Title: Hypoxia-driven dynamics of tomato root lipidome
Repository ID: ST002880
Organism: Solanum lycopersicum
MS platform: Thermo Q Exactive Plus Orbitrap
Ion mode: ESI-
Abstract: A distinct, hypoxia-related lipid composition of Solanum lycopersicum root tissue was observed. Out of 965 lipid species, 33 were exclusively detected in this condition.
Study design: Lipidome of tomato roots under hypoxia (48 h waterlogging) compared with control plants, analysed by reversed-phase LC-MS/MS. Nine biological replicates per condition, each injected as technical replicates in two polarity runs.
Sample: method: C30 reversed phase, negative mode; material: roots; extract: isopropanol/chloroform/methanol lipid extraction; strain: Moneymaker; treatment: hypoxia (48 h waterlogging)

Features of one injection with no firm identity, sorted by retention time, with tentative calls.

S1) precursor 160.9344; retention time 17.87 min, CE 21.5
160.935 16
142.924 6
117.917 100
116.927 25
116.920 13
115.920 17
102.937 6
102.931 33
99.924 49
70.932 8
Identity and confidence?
Reads as inorganic or metal-containing ion. Estimated probability 0.80. The spectrum may be mixed.

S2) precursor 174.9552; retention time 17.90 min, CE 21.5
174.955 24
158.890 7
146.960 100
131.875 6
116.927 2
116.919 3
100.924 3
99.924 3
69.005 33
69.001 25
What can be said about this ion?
Reads as inorganic or metal-containing ion. Estimated probability 0.80.

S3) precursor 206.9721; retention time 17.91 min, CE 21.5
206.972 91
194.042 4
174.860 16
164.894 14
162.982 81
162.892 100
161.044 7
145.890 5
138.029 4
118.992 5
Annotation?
Reads as inorganic or metal-containing ion. Estimated probability 0.80. The spectrum may be mixed.

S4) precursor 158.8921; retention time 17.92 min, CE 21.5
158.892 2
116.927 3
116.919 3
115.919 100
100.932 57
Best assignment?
Reads as inorganic or metal-containing ion. Estimated probability 0.80. The spectrum may be mixed.

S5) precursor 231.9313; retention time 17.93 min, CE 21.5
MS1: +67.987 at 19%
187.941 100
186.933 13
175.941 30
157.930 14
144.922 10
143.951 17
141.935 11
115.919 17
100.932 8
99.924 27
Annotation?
Reads as inorganic or metal-containing ion. Estimated probability 0.80.

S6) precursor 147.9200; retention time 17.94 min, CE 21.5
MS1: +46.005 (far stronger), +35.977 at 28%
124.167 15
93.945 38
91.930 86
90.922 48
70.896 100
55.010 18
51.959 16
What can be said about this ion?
Reads as inorganic or metal-containing ion. This scan alone may not settle the call. Estimated probability 0.78.

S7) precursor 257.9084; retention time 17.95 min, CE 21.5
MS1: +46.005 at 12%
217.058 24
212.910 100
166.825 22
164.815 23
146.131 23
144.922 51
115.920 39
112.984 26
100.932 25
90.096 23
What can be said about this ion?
Reads as inorganic or metal-containing ion. Estimated probability 0.80.

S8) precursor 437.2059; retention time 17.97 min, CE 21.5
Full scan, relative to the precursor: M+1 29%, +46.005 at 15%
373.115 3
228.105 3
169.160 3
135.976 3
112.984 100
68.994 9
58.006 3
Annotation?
Best ion formula, uncertain: C23H30N2NaO5-. This ion alone may not settle the call.

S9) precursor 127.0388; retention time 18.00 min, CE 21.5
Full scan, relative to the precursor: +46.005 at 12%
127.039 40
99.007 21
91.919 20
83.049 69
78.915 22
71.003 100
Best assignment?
Losses from the precursor: C2H4 to 99.007, CO2 to 83.049. No formula scored well. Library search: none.

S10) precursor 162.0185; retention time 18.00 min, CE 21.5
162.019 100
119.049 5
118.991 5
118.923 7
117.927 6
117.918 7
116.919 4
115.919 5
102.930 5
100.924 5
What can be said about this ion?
Reads as inorganic or metal-containing ion. Estimated probability 0.80. The spectrum may be mixed.

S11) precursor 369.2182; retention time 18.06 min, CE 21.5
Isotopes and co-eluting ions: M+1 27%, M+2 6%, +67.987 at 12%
334.202 11
297.240 10
295.181 100 C19H23N2O- loss of C3H6O2
233.166 73 C14H21N2O-
97.012 12
53.000 10
Which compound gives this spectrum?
Best ion formula, uncertain: C22H29N2O3-. This scan alone may not settle the call. Estimated probability 0.82.

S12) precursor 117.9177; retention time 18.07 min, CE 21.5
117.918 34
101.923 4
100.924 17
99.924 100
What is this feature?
Reads as inorganic or metal-containing ion. This scan alone may not settle the call. Estimated probability 0.78. The spectrum may be mixed.

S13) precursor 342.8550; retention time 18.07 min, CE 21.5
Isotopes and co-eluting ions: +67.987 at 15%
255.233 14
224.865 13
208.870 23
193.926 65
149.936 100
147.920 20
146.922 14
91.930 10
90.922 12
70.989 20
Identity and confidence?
Reads as inorganic or metal-containing ion. Estimated probability 0.80.

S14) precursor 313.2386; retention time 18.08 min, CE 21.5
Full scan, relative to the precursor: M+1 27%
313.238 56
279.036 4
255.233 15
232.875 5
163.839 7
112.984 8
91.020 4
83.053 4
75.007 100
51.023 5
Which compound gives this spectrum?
Ion C18H33O4-, likely [M-H]- of C18H34O4; structure open. Some main peaks are unassigned, so the spectrum may be mixed.

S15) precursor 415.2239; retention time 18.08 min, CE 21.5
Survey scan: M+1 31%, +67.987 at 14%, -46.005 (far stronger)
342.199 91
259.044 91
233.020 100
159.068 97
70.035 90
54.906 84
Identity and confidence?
Best ion formula, uncertain: C23H31N2O5-. This ion alone may not settle the call. Some main peaks are unassigned, so the spectrum may be mixed.

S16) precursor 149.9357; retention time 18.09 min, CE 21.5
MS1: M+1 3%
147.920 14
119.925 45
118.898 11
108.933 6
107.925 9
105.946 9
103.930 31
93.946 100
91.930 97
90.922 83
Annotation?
Reads as inorganic or metal-containing ion. Estimated probability 0.80.

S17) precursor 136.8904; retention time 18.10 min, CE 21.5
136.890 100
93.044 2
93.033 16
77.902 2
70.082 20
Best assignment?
Reads as inorganic or metal-containing ion. This scan alone may not settle the call. Estimated probability 0.78.

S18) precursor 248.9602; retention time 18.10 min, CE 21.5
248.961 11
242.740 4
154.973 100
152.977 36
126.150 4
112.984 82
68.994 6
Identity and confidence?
Reads as inorganic or metal-containing ion. Estimated probability 0.80.

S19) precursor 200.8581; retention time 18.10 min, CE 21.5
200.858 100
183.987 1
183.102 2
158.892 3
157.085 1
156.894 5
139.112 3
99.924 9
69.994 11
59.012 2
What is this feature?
Reads as inorganic or metal-containing ion. This scan alone may not settle the call. Estimated probability 0.78. The spectrum may be mixed.

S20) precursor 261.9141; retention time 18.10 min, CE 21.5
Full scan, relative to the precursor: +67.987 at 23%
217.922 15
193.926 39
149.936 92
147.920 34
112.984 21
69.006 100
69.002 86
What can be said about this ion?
Reads as inorganic or metal-containing ion. This scan alone may not settle the call. Estimated probability 0.78.

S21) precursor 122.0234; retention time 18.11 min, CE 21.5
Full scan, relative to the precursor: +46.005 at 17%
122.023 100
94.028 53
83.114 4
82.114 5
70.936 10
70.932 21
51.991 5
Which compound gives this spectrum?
Reads as inorganic or metal-containing ion. This scan alone may not settle the call. Estimated probability 0.78.

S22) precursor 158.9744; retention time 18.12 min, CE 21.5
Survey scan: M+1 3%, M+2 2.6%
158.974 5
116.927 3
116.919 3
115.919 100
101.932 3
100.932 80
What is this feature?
Reads as inorganic or metal-containing ion. Estimated probability 0.80.

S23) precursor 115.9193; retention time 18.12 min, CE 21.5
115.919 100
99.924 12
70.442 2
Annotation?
Reads as inorganic or metal-containing ion. This scan alone may not settle the call. Estimated probability 0.78.

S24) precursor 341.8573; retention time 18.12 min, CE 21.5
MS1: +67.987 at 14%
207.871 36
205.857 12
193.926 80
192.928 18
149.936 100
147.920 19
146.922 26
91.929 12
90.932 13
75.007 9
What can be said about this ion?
Reads as inorganic or metal-containing ion. Estimated probability 0.80.

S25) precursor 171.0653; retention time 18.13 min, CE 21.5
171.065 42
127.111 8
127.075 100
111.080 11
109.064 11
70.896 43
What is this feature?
Best ion formula, uncertain: C8H11O4-.

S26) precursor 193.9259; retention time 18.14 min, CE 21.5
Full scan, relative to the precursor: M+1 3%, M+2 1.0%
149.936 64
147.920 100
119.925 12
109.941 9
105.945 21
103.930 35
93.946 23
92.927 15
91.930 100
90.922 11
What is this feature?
Reads as inorganic or metal-containing ion. Estimated probability 0.80.

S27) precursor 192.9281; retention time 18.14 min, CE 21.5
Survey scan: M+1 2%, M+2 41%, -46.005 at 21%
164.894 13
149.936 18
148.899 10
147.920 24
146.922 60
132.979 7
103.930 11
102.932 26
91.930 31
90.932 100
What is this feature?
Reads as inorganic or metal-containing ion. Estimated probability 0.80.

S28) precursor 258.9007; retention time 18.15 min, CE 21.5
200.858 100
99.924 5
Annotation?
Reads as inorganic or metal-containing ion. This scan alone may not settle the call. Estimated probability 0.78.

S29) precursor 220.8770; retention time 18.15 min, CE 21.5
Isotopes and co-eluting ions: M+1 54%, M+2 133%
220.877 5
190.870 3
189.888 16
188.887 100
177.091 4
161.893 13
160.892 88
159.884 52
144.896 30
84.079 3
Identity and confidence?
Reads as inorganic or metal-containing ion. Estimated probability 0.80.

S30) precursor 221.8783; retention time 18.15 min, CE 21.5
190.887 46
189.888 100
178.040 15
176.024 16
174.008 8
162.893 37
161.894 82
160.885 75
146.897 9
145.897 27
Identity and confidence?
Reads as inorganic or metal-containing ion. Estimated probability 0.80.
